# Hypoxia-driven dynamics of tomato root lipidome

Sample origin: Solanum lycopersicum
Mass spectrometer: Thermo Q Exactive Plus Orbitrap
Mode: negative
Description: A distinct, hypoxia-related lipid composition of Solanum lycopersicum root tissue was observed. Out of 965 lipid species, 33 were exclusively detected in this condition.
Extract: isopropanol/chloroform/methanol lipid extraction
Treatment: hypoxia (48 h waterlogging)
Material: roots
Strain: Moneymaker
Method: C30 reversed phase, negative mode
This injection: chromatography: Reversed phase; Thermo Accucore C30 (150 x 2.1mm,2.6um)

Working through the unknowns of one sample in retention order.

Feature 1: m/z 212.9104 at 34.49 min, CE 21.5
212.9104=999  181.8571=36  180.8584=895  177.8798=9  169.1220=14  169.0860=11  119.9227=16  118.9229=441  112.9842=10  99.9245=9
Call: Likely inorganic or metal-containing ion.

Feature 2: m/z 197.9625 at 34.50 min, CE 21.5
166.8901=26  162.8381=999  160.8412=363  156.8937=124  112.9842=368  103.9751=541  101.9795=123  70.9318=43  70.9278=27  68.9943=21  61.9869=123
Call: Likely inorganic or metal-containing ion. The spectrum may be mixed.

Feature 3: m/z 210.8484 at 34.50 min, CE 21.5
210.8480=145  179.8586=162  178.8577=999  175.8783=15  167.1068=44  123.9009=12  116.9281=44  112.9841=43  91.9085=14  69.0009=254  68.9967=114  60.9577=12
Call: Likely inorganic or metal-containing ion.

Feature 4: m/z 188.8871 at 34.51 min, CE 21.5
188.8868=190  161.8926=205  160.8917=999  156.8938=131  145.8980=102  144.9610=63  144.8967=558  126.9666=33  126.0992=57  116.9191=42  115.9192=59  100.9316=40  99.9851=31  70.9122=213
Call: Likely inorganic or metal-containing ion.

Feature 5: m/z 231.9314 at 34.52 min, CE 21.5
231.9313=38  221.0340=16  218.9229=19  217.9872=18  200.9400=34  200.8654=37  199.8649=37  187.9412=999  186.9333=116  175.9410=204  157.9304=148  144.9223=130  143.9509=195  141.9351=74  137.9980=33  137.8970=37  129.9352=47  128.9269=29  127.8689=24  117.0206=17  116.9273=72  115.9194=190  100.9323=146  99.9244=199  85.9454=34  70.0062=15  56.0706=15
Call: Likely inorganic or metal-containing ion.

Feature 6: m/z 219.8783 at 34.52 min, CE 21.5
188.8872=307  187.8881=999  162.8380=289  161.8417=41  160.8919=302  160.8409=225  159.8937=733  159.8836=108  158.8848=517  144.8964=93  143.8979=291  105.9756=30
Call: Likely inorganic or metal-containing ion.

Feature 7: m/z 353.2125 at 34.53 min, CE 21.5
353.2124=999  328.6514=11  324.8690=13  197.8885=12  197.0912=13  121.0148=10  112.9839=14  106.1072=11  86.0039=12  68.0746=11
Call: Ion formula C23H29O3-; adduct and structure open. This scan alone may not settle the call.

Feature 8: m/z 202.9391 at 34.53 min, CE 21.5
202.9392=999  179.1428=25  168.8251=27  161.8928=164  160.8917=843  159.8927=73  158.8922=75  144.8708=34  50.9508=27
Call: Likely inorganic or metal-containing ion.

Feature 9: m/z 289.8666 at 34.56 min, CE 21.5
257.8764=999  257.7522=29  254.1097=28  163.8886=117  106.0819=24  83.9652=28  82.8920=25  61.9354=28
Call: Likely inorganic or metal-containing ion. This scan alone may not settle the call.

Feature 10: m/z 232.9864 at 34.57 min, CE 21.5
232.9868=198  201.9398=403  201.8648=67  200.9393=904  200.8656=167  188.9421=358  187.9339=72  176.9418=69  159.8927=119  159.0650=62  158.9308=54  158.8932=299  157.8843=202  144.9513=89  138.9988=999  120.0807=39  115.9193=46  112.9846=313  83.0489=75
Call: Likely inorganic or metal-containing ion. The spectrum may be mixed.

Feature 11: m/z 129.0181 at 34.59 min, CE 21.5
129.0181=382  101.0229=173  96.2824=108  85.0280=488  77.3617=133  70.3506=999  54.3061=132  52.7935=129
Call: Ion formula probably C5H5O4-. Some main peaks are unassigned, so the spectrum may be mixed. The spectrum may be mixed.

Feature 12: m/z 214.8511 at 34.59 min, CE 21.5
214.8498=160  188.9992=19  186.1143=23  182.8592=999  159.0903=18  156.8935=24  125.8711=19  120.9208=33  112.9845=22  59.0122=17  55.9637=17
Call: Likely inorganic or metal-containing ion. This scan alone may not settle the call. The spectrum may be mixed.

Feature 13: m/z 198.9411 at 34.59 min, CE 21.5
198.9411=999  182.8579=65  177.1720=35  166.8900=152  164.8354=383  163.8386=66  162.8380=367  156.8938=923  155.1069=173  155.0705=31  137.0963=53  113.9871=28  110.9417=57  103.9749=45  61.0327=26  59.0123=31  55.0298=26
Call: Likely inorganic or metal-containing ion. The spectrum may be mixed.

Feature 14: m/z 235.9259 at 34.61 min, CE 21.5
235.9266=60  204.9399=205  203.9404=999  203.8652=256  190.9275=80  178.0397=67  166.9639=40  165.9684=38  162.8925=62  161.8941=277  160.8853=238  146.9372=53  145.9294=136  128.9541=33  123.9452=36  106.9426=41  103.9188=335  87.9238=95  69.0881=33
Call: Likely inorganic or metal-containing ion.

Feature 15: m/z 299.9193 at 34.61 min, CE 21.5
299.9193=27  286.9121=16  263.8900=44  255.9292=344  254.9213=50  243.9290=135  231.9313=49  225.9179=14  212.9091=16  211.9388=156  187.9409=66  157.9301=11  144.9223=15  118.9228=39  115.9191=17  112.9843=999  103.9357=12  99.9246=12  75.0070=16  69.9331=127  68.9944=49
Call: Likely inorganic or metal-containing ion.

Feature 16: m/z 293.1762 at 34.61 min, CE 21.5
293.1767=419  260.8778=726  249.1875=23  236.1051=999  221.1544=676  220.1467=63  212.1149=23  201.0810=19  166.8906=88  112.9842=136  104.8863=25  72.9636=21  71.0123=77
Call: C17H25O4-; most likely C17H26O4 as [M-H]-. No structure assigned. This scan alone may not settle the call.
Annotated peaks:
  221.1544: C14H21O2- (C3H4O2 lost)
  236.1051: C13H16O4-•
  293.1767: C17H25O4- (precursor)

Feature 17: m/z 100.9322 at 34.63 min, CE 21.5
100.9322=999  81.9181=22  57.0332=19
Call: Likely inorganic or metal-containing ion. This scan alone may not settle the call.

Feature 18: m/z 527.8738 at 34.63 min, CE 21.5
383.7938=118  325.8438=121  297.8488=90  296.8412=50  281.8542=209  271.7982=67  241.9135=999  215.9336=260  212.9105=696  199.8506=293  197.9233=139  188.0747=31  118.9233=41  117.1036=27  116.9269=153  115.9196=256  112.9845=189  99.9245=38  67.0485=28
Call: Likely inorganic or metal-containing ion.

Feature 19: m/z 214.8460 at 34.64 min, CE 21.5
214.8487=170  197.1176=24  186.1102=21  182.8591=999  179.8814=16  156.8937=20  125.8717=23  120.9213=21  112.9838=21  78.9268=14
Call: Likely inorganic or metal-containing ion. This scan alone may not settle the call. The spectrum may be mixed.
